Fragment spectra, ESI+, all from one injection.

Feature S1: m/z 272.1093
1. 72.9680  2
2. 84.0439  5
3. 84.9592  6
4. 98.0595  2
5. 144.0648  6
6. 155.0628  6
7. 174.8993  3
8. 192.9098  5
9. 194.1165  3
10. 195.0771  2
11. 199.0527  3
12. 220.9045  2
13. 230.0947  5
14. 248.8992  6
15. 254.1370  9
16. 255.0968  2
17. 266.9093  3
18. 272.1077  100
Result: Ion formula C10H19NNaO6+; adduct and structure open. This ion alone may not settle the call. Observed at 1.2 min.

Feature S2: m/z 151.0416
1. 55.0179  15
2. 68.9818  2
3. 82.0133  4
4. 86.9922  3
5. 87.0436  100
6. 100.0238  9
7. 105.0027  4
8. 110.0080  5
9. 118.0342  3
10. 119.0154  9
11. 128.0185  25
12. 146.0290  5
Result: Ion C5H11O3S+, likely [M+H]+ of C5H10O3S; structure open. Observed at 1.3 min.
Peak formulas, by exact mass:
- 119.0154 C4H7O2S+ (loss of CH4O)
- 87.0436 C4H7O2+ (loss of CH4OS)
- 55.0179 C3H3O+ (loss of C2H8O2S)

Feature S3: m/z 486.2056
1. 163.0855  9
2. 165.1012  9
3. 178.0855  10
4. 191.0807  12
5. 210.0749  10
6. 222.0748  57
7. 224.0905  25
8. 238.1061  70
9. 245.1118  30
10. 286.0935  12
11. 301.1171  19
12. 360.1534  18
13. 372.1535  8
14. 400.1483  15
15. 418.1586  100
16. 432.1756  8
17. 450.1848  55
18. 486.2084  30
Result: Precursor loses 2 H2O to 450.1848. Small ions: 165.1012 C9H13N2O+. Observed at 1.3 min.

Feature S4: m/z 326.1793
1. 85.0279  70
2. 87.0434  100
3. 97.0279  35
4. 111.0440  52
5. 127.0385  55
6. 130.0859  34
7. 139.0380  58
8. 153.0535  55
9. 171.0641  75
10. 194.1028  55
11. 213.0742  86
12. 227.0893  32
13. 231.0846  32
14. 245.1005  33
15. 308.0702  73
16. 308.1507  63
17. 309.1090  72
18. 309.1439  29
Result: Ion formula probably C13H28NO8+. This spectrum alone may not be enough to confirm it. Observed at 1.3 min.
Peak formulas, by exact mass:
- 245.1005 C11H17O6+ (loss of C2H11NO2)
- 231.0846 C10H15O6+ (loss of C3H13NO2)
- 227.0893 C11H15O5+ (loss of C2H13NO3)
- 213.0742 C10H13O5+
- 171.0641 C8H11O4+
- 153.0535 C8H9O3+
- 139.0380 C7H7O3+
- 127.0385 C6H7O3+
- 111.0440 C6H7O2+
- 97.0279 C5H5O2+
- 87.0434 C4H7O2+
- 85.0279 C4H5O2+

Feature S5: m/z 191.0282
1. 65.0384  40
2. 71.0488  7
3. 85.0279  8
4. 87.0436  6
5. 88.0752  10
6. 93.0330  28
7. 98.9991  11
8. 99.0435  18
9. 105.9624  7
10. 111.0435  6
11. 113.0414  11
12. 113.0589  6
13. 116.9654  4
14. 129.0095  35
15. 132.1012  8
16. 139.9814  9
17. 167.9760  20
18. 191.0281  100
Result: Small ions: 65.0384 C5H5+. Observed at 1.2 min.

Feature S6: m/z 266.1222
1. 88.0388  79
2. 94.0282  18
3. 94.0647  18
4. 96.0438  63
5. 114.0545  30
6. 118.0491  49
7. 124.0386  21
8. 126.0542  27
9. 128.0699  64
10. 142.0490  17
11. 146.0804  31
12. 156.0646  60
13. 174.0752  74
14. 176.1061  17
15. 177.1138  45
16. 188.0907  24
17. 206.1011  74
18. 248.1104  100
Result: Ion C10H20NO7+, likely [M+H]+ of C10H19NO7; structure open. Observed at 1.3 min.
Peak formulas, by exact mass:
- 206.1011 C8H16NO5+ (loss of C2H4O2)
- 188.0907 C8H14NO4+ (loss of C2H6O3)
- 174.0752 C7H12NO4+ (loss of C3H8O3)
- 156.0646 C7H10NO3+
- 146.0804 C6H12NO3+
- 142.0490 C6H8NO3+
- 128.0699 C6H10NO2+
- 126.0542 C6H8NO2+
- 124.0386 C6H6NO2+
- 118.0491 C4H8NO3+
- 114.0545 C5H8NO2+
- 96.0438 C5H6NO+
- 94.0647 C6H8N+
- 94.0282 C5H4NO+
- 88.0388 C3H6NO2+

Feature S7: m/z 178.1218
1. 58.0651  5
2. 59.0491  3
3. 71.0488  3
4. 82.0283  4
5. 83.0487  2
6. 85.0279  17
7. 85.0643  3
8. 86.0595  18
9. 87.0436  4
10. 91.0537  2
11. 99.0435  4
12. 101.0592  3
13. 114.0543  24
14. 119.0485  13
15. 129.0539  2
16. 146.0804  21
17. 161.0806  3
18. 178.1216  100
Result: Ion C11H16NO+, likely [M+H]+ of C11H15NO; structure open. Observed at 1.3 min.

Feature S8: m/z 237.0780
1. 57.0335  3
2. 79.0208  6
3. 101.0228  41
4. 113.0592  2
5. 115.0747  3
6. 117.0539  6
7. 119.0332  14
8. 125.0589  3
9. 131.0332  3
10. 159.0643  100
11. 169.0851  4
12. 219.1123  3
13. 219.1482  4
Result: Ranked ion formulas (unconfirmed): C9H17O5S+, score 0.88. The first would be C9H16O5S as [M+H]+. Under C9H17O5S+: assigned ions: 159.0643 C7H11O4+, 119.0332 C4H7O4+, 117.0539 C5H9O3+, 101.0228 C4H5O3+, 79.0208 C2H7OS+. Observed at 1.3 min.

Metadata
Source given for the study: environmental samples
Study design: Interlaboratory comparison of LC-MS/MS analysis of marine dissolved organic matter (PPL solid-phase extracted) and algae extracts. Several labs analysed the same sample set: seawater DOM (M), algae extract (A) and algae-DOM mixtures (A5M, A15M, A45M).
Method: laboratory 30
Material: algae extract 15% in marine DOM
Extract: PPL solid-phase extraction
Dataset: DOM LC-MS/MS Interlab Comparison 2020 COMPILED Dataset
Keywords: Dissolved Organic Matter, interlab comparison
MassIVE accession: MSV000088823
